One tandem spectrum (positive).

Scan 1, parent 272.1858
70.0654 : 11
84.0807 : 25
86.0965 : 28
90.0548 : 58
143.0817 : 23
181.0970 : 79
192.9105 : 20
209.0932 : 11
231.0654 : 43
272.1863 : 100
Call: Best ion formula, uncertain: C14H26NO4+. This spectrum alone may not be enough to confirm it. tR 87 s.

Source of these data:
Species: Homo sapiens
Instrument: Q Exactive
Study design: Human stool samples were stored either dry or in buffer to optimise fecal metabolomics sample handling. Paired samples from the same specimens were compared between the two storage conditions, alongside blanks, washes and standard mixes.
Material: stool
Treatment: stored dry (no buffer)
Method: C18 RP UHPLC positive, Q Exactive
Title: Neurogerm Core buffer-stored samples.
Tags: GNPS, Metabolomics, Stool, Feces, Buffered, Optimization
